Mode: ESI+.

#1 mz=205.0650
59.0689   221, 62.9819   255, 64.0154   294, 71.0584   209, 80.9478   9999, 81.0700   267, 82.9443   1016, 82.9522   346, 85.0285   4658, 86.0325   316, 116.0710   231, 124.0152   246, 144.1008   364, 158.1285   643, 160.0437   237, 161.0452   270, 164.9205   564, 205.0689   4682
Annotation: Small ions: 85.0285 C4H5O2+. Formula: undetermined. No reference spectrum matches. Eluted at 0.9 min.

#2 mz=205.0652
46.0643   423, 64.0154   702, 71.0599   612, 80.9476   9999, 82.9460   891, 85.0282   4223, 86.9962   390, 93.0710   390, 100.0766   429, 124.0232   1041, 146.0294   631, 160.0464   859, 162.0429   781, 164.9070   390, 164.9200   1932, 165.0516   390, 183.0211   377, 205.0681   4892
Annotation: Tentative composition C6H14NaO6+. This spectrum alone may not be enough to confirm it. Much of the strong signal is not assigned to this ion. Eluted at 0.9 min.

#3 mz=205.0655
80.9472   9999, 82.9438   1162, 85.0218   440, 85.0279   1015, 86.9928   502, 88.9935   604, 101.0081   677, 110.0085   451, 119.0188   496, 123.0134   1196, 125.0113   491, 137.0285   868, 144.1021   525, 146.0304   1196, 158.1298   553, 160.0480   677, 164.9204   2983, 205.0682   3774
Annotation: Tentative composition C6H14NaO6+. This spectrum alone may not be enough to confirm it. Much of the strong signal is not assigned to this ion. Eluted at 1.0 min.

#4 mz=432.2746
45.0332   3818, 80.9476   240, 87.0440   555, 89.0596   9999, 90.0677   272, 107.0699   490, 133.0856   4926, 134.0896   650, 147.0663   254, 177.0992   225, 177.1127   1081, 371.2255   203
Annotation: Likely Nonaethylene glycol, OCCOCCOCCOCCOCCOCCOCCOCCOCCO (C18H38O10, [M+NH4]+). Class: Organooxygen compounds. Eluted at 5.5 min.
Peak formulas, by exact mass: m/z 177.1127 C8H17O4+ (*CCOCCOCCOCCO) | m/z 133.0856 C6H13O3+ (*CCOCCOCCO) | m/z 107.0699 C4H11O3+ (*OCCOCCO) | m/z 89.0596 C4H9O2+ (*CCOCCO) | m/z 87.0440 C4H7O2+ | m/z 45.0332 C2H5O+
Ranked candidates for C18H38O10 [M+NH4]+: Nonaethylene glycol, OCCOCCOCCOCCOCCOCCOCCOCCOCCO (80%) | something else (20%)

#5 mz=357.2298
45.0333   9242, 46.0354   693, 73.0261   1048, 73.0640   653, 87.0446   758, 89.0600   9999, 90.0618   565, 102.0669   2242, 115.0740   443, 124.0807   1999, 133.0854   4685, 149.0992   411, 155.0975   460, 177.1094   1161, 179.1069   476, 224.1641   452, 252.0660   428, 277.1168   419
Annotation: Small ions: 89.0600 C4H9O2+, 87.0446 C4H7O2+, 45.0333 C2H5O+. Possible markers: 89.0600 (polyethylene glycol unit). Formula: undetermined. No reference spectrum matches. Eluted at 6.0 min.

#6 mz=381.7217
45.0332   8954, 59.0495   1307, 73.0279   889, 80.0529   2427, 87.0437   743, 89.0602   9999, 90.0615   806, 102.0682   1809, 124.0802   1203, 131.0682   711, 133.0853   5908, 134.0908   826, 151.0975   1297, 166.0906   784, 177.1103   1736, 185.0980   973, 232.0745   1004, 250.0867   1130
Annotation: Small ions: 89.0602 C4H9O2+, 87.0437 C4H7O2+, 73.0279 C3H5O2+, 59.0495 C3H7O+, 45.0332 C2H5O+. Possible markers: 89.0602 (polyethylene glycol unit). Formula: undetermined. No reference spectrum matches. Eluted at 6.1 min.

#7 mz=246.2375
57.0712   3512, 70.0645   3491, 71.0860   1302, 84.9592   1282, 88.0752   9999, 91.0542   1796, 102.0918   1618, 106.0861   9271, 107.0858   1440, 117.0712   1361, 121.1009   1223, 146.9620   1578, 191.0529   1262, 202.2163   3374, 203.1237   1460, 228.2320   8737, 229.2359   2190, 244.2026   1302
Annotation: Formula: undetermined. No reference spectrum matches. Eluted at 6.7 min.

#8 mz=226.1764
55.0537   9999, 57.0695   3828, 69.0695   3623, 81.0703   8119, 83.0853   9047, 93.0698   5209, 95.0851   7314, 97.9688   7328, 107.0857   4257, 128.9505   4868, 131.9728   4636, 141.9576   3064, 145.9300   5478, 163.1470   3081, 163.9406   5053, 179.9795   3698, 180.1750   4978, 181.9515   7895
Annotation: Small ions: 57.0695 C4H9+. Formula: undetermined. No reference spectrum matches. Eluted at 7.2 min.

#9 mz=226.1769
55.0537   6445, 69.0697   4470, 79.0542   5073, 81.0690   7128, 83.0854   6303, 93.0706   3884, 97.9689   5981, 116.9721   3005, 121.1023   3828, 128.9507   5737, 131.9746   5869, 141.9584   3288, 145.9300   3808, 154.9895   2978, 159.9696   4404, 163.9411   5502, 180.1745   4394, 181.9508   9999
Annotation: Tentative composition C13H24NO2+. Another ion of the same compound would help confirm this. Much of the strong signal is not assigned to this ion. Eluted at 7.3 min.

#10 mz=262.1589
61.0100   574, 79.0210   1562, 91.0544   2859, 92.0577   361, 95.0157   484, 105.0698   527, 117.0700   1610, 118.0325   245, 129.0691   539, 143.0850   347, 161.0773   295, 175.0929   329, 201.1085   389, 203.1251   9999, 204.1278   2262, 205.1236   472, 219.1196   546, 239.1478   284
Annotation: Small ions: 129.0691 C10H9+, 117.0700 C9H9+, 105.0698 C8H9+, 91.0544 C7H7+. Possible markers: 91.0544 (benzyl or tropylium). Formula: undetermined. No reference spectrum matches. Eluted at 7.3 min.

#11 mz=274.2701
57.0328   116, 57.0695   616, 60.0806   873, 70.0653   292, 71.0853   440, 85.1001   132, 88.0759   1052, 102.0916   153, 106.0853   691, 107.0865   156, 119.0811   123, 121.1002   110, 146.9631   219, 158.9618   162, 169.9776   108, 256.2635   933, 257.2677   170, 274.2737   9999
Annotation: [M+H]+ of C16H35NO2; a weak lead is Lauryldiethanolamine, CCCCCCCCCCCCN(CCO)CCO or something close to it. This scan alone may not settle the call. Eluted at 7.4 min.
Peak formulas, by exact mass: m/z 274.2737 precursor | m/z 256.2635 C16H34NO+ | m/z 106.0853 C4H12NO2+ | m/z 102.0916 C5H12NO+ | m/z 88.0759 C4H10NO+ | m/z 85.1001 C6H13+ | m/z 71.0853 C5H11+ | m/z 70.0653 C4H8N+ | m/z 60.0806 C3H10N+ | m/z 57.0695 C4H9+ | m/z 57.0328 C3H5O+
Ranked candidates: Lauryldiethanolamine, CCCCCCCCCCCCN(CCO)CCO as [M+H]+ (51%) | Palmitic acid, CCCCCCCCCCCCCCCC(=O)O as [M+NH4]+ (27%) | something else (22%)

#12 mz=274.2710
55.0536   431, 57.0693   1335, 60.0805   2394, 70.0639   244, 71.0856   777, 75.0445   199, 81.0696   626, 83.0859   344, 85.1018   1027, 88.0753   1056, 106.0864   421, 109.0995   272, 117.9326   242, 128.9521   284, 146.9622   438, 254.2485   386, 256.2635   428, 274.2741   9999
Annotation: Tentative composition C16H36NO2+. Eluted at 7.4 min.
Peak formulas, by exact mass: m/z 274.2741 precursor | m/z 256.2635 C16H34NO+ | m/z 106.0864 C4H12NO2+ | m/z 88.0753 C4H10NO+ | m/z 85.1018 C6H13+ | m/z 83.0859 C6H11+ | m/z 81.0696 C6H9+ | m/z 75.0445 C3H7O2+ | m/z 71.0856 C5H11+ | m/z 60.0805 C3H10N+ | m/z 57.0693 C4H9+ | m/z 55.0536 C4H7+

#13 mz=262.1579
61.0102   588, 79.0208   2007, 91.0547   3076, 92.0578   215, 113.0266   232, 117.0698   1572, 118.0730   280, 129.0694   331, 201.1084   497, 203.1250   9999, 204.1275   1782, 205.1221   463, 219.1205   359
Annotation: Small ions: 117.0698 C9H9+, 91.0547 C7H7+. Possible markers: 91.0547 (benzyl or tropylium). Formula: undetermined. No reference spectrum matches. Eluted at 7.5 min.

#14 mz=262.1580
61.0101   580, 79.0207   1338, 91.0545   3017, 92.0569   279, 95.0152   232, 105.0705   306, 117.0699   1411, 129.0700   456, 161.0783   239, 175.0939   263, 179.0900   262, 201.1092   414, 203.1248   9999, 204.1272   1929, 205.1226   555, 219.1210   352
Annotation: Small ions: 117.0699 C9H9+, 91.0545 C7H7+. Possible markers: 91.0545 (benzyl or tropylium). Formula: undetermined. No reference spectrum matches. Eluted at 7.5 min.

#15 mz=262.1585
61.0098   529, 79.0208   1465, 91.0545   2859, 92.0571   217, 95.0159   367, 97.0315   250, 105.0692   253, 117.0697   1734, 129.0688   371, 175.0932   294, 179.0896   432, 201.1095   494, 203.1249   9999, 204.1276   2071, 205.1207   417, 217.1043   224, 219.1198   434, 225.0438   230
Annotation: Small ions: 117.0697 C9H9+, 91.0545 C7H7+. Possible markers: 91.0545 (benzyl or tropylium). Formula: undetermined. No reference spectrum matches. Eluted at 7.5 min.

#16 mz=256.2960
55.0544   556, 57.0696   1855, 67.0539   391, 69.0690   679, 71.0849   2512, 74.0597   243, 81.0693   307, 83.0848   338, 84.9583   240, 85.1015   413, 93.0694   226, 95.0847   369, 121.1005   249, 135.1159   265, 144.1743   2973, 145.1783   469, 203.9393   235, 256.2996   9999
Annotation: Small ions: 55.0544 C4H7+. Formula: undetermined. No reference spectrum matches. Eluted at 7.6 min.

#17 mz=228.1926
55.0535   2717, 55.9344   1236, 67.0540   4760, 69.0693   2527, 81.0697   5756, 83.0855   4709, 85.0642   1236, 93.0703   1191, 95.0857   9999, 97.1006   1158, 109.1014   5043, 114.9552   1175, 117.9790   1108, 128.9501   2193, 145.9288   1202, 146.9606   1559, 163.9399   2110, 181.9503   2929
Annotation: The ion is C13H26NO2+. This scan alone may not settle the call. Eluted at 7.6 min.
Peak formulas, by exact mass: m/z 109.1014 C8H13+ | m/z 97.1006 C7H13+ | m/z 95.0857 C7H11+ | m/z 93.0703 C7H9+ | m/z 85.0642 C5H9O+ | m/z 83.0855 C6H11+ | m/z 81.0697 C6H9+ | m/z 69.0693 C5H9+ | m/z 67.0540 C5H7+ | m/z 55.0535 C4H7+

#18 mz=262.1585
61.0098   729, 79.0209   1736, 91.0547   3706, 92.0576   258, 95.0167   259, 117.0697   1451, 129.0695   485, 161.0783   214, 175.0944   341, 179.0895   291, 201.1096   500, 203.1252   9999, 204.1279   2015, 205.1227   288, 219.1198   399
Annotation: Small ions: 117.0697 C9H9+, 91.0547 C7H7+. Possible markers: 91.0547 (benzyl or tropylium). Formula: undetermined. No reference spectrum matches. Eluted at 8.1 min.

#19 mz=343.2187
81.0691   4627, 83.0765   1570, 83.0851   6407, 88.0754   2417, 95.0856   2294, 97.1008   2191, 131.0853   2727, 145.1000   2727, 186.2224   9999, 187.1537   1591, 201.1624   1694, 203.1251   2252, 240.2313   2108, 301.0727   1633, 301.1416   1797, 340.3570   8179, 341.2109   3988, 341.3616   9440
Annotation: Small ions: 131.0853 C10H11+, 97.1008 C7H13+, 95.0856 C7H11+, 88.0754 C4H10NO+, 83.0851 C6H11+, 81.0691 C6H9+. Formula: undetermined. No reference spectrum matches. Eluted at 8.2 min.

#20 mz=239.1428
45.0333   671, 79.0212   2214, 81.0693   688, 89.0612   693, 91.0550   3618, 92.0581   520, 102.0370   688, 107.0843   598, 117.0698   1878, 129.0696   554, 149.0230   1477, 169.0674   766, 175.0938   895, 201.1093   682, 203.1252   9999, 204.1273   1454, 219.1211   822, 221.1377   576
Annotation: Small ions: 129.0696 C10H9+, 117.0698 C9H9+, 91.0550 C7H7+, 81.0693 C6H9+, 45.0333 C2H5O+. Possible markers: 91.0550 (benzyl or tropylium). Formula: undetermined. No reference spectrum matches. Eluted at 8.2 min.

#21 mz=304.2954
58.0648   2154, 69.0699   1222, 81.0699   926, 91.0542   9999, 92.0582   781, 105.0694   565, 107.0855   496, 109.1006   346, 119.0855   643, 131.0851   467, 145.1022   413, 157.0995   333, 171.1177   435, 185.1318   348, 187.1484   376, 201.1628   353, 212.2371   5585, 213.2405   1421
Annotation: Likely Benzododecinium, CCCCCCCCCCCC[N+](C)(C)Cc1ccccc1 or a close isomer (C21H38N, [M]+). Class: Benzene and substituted derivatives. Eluted at 8.3 min.
Peak formulas, by exact mass: m/z 212.2371 C14H30N+ | m/z 131.0851 C10H11+ | m/z 119.0855 C9H11+ | m/z 107.0855 C8H11+ | m/z 105.0694 C8H9+ | m/z 91.0542 C7H7+ | m/z 81.0699 C6H9+ | m/z 69.0699 C5H9+ | m/z 58.0648 C3H8N+
Ranked candidates for C21H38N [M]+: Benzododecinium, CCCCCCCCCCCC[N+](C)(C)Cc1ccccc1 (88%) | something else (12%)

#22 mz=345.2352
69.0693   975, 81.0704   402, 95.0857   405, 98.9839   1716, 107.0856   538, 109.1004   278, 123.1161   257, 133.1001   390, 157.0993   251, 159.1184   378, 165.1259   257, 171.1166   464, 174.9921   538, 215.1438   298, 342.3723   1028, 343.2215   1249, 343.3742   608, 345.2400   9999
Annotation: Small ions: 171.1166 C13H15+, 123.1161 C9H15+, 109.1004 C8H13+, 107.0856 C8H11+, 95.0857 C7H11+, 81.0704 C6H9+, 69.0693 C5H9+. Formula: undetermined. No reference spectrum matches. Eluted at 8.5 min.

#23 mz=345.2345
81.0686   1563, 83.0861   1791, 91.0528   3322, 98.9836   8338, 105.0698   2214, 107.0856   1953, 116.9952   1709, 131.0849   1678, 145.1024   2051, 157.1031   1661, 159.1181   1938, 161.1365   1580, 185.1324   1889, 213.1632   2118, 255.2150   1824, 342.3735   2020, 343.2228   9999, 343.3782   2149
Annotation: Small ions: 131.0849 C10H11+, 107.0856 C8H11+, 105.0698 C8H9+, 83.0861 C6H11+. Formula: undetermined. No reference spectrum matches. Eluted at 8.6 min.

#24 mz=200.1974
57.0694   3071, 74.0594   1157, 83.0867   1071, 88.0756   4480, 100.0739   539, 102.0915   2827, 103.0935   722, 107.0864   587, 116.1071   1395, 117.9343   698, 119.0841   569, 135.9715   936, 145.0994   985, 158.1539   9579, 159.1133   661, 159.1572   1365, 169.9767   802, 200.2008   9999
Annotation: Ion C12H26NO+, likely [M+H]+ of C12H25NO; structure open. Eluted at 8.8 min.
Peak formulas, by exact mass: m/z 200.2008 precursor | m/z 158.1539 C9H20NO+ | m/z 116.1071 C6H14NO+ | m/z 107.0864 C8H11+ | m/z 102.0915 C5H12NO+ | m/z 88.0756 C4H10NO+ | m/z 74.0594 C3H8NO+ | m/z 57.0694 C4H9+

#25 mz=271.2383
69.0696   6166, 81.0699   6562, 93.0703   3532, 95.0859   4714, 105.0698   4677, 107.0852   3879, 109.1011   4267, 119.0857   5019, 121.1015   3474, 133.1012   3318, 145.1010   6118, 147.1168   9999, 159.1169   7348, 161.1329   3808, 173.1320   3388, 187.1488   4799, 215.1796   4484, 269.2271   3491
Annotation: Tentative composition C20H31+. Eluted at 9.6 min.
Peak formulas, by exact mass: m/z 215.1796 C16H23+ | m/z 187.1488 C14H19+ | m/z 173.1320 C13H17+ | m/z 161.1329 C12H17+ | m/z 159.1169 C12H15+ | m/z 147.1168 C11H15+ | m/z 145.1010 C11H13+ | m/z 133.1012 C10H13+ | m/z 119.0857 C9H11+ | m/z 109.1011 C8H13+ | m/z 107.0852 C8H11+ | m/z 105.0698 C8H9+ | m/z 95.0859 C7H11+ | m/z 93.0703 C7H9+ | m/z 81.0699 C6H9+ | m/z 69.0696 C5H9+

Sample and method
Species: Taonia atomaria
Mass spectrometer: LCMS q-Tof
Preparation in this study: Fronds dipped 5 s in methanol; UHPLC (Kinetex phenylhexyl) with Bruker QToF Impact II, positive ESI; XCMS processing.
Sample: material: algal surface extract; extract: methanol, 5 s dip
Data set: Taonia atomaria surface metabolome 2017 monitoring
